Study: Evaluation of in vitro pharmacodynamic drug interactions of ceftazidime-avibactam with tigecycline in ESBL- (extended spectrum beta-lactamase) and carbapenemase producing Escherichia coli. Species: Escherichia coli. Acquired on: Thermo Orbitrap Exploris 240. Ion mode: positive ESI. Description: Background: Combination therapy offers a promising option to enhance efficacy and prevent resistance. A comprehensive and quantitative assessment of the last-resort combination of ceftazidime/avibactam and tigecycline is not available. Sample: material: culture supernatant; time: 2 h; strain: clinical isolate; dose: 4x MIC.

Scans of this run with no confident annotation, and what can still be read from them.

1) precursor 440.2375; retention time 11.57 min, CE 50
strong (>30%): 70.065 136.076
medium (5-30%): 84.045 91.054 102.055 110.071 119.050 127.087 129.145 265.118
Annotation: Small ions: 136.076 C8H10NO+, 127.087 C6H11N2O+, 110.071 C5H8N3+, 102.055 C4H8NO2+, 91.054 C7H7+, 84.045 C4H6NO+, 70.065 C4H8N+. Commonly read as 136.076 (tyrosine immonium), 91.054 (benzyl or tropylium), 84.045 (glutamate or glutamine fragment), though other structures fit. The spectrum may be mixed.

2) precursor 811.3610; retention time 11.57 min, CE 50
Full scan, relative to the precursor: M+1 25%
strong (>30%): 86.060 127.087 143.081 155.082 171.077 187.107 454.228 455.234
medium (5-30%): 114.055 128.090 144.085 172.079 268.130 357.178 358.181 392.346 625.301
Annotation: Small ions: 171.077 C7H11N2O3+, 143.081 C6H11N2O2+, 127.087 C6H11N2O+, 114.055 C5H8NO2+, 86.060 C4H8NO+.

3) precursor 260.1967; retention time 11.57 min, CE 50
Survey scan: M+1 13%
strong (>30%): 84.081 [C5H10N+] 86.096 [C5H12N+] 130.086 [C6H12NO2+] 147.113 [C6H15N2O2+]
medium (5-30%): 69.070 [C5H9+] 129.102 [C6H13N2O+] 260.198 [precursor]
Annotation: Likely formula C12H25N3O3 ([M+H]+, ion C12H26N3O3+). Likely class: Carboxylic acids and derivatives.
Candidates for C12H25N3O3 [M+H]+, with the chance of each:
isoleucyl-lysine, CCC(C)C(N)C(=O)NC(CCCCN)C(=O)O 20%
leucyllysine, CC(C)CC(N)C(=O)NC(CCCCN)C(=O)O 12%
other 68%

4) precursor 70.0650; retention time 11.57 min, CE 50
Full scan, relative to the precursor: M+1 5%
strong (>30%): 70.065 [precursor]
weak (<5%): 43.054 [C3H7+ loss of HCN] 68.049
Annotation: Ion formula C4H8N+; adduct and structure open. Possibly formed in the source.

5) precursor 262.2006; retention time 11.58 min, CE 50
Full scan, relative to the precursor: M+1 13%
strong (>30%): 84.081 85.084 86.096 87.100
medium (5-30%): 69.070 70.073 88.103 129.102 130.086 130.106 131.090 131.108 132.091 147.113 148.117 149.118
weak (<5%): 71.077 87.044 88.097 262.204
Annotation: Small ions: 149.118 C7H17O3+, 130.086 C6H12NO2+, 86.096 C5H12N+, 84.081 C5H10N+, 69.070 C5H9+. Commonly read as 86.096 (leucine or isoleucine immonium), 84.081 (lysine or pipecolate immonium), though other structures fit.

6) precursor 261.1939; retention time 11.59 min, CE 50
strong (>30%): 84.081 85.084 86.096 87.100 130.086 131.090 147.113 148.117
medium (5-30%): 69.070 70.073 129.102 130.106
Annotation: Small ions: 147.113 C6H15N2O2+, 130.086 C6H12NO2+, 129.102 C6H13N2O+, 86.096 C5H12N+, 84.081 C5H10N+, 69.070 C5H9+. Commonly read as 86.096 (leucine or isoleucine immonium), 84.081 (lysine or pipecolate immonium), though other structures fit. The spectrum may be mixed.

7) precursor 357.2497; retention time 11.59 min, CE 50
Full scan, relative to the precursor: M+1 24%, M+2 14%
strong (>30%): 70.065 [C4H8N+] 72.081 [C4H10N+] 84.081 [C5H10N+] 357.249 [precursor]
medium (5-30%): 58.065 [C3H8N+] 86.096 [C5H12N+] 96.081 [C6H10N+] 113.071 [C5H9N2O+] 124.076 [C7H10NO+] 129.102 [C6H13N2O+] 142.086 [C7H12NO2+] 152.070 [C8H10NO2+] 168.090 229.155 [C11H21N2O3+] 242.151
weak (<5%): 91.925 136.022
Annotation: Best ion formula, uncertain: C17H33N4O4+. This scan alone may not settle the call.

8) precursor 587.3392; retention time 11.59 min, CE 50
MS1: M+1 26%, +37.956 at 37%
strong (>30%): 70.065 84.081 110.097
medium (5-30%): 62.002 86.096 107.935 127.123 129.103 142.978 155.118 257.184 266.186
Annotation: Small ions: 155.118 C8H15N2O+, 129.103 C6H13N2O+, 127.123 C7H15N2+, 110.097 C7H12N+, 86.096 C5H12N+, 84.081 C5H10N+, 70.065 C4H8N+. Commonly read as 84.081 (lysine or pipecolate immonium), 70.065 (proline immonium), though other structures fit. Candidate ion formulas, none certain: C26H47N6O9+ 0.48.

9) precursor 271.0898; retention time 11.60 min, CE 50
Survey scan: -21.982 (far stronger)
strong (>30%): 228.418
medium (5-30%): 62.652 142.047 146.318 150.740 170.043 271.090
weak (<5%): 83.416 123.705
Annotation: Ion formula C9H16N2NaO6+; adduct and structure open. Some main peaks are unassigned, so the spectrum may be mixed.

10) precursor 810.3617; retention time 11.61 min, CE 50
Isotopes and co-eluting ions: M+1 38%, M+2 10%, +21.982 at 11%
strong (>30%): 86.060 [C4H8NO+] 127.087 [C6H11N2O+] 143.081 [C6H11N2O2+] 171.076 [C7H11N2O3+] 187.108 [C8H15N2O3+] 454.230
medium (5-30%): 114.055 [C5H8NO2+] 155.082 [C7H11N2O2+] 183.077 [C8H11N2O3+] 211.108 [C10H15N2O3+] 244.129 [C10H18N3O4+] 268.129 [C12H18N3O4+] 284.125 [C13H14N7O+] 325.152 [C15H17N8O+] 357.177 438.198 511.253 [C26H39O10+] 624.296
weak (<5%): 102.055 142.050 [C6H8NO3+] 225.087 341.148
Annotation: Likely formula C34H51N9O14 ([M+H]+, ion C34H52N9O14+).
Candidates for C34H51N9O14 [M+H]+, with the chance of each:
CC(NC(=O)C1CCCN1C(=O)CNC(=O)C1CC(O)CN1C(=O)C1CCCN1C(=O)CNC(=O)C1CC(O)CN1C(=O)C(CCC(=O)O)NC(=O)CN)C(=O)O (in silico) 14%
other 86%

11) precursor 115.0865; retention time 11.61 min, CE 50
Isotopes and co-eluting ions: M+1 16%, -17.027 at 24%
strong (>30%): 70.065 [C4H8N+ loss of CH3NO]
medium (5-30%): 115.087 [precursor]
weak (<5%): 97.076
Annotation: Ion formula C5H11N2O+; adduct and structure open. Likely class: Carboxylic acids and derivatives. Possibly formed in the source.

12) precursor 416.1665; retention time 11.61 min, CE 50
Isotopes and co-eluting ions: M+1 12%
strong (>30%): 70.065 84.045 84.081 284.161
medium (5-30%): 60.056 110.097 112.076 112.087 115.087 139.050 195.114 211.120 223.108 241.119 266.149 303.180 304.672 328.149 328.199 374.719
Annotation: Small ions: 139.050 C6H7N2O2+, 115.087 C5H11N2O+, 112.087 C5H10N3+, 110.097 C7H12N+, 84.081 C5H10N+, 84.045 C4H6NO+, 70.065 C4H8N+. Commonly read as 84.081 (lysine or pipecolate immonium), 84.045 (glutamate or glutamine fragment), 70.065 (proline immonium), though other structures fit. Candidate ion formulas, none certain: C17H26N3O9+ 0.20.

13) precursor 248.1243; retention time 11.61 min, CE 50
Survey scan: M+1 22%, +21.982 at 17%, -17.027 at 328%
strong (>30%): 74.060 [C3H8NO+] 84.044 [C4H6NO+] 130.050 [C5H8NO3+]
medium (5-30%): 56.049 [C3H6N+] 83.060 [C4H7N2+] 102.055 [C4H8NO2+] 147.076 [C5H11N2O3+] 148.061 [C5H10NO4+] 170.045 [C7H8NO4+ loss of C2H10N2O] 175.098
weak (<5%): 57.034 58.065 61.923 70.065 101.071 119.082 148.125 174.091 187.097 202.109
Annotation: Tentatively H-thr-gln-oh, CC(O)C(N)C(=O)NC(CCC(N)=O)C(=O)O or a related isomer (C9H17N3O5, [M+H]+).
Candidates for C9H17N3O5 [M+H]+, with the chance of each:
H-thr-gln-oh, CC(O)C(N)C(=O)NC(CCC(N)=O)C(=O)O 54%
other 46%

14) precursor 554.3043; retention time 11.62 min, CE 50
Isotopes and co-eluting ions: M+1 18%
strong (>30%): 70.065 [C4H8N+] 554.305 [precursor]
medium (5-30%): 127.087 [C6H11N2O+] 155.081 [C7H11N2O2+] 255.146 [C11H19N4O3+] 312.169
weak (<5%): 84.081 89.048 115.087 116.070 139.085 140.082 152.082 175.121 208.110 212.140 215.115 226.118 298.880 520.257 522.281 537.280
Annotation: Likely formula C23H39N9O7 ([M+H]+, ion C23H40N9O7+). Likely class: Polypeptides.
Candidates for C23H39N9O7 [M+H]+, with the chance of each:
CC(NC(=O)C1CCCN1C(=O)CN)C(=O)NCC(=O)N1CCCC1C(=O)NC(CCCN=C(N)N)C(=O)O 33%
other 67%

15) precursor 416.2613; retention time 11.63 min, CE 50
strong (>30%): 70.065 [C4H8N+] 84.044 [C4H6NO+] 84.081 [C5H10N+] 416.262 [precursor]
medium (5-30%): 72.080 [C4H10N+] 82.065 [C5H8N+] 86.097 [C5H12N+] 98.062 110.097 [C7H12N+] 112.076 [C6H10NO+] 112.087 [C5H10N3+] 115.087 [C5H11N2O+] 139.051 [C6H7N2O2+] 143.117 195.114 211.119 [C9H15N4O2+] 223.108 [C11H15N2O3+] 241.119 [C11H17N2O4+] 266.150 [C13H20N3O3+] 284.161 303.176 328.150
Annotation: Best ion formula, uncertain: C17H34N7O5+. The spectrum may be mixed.
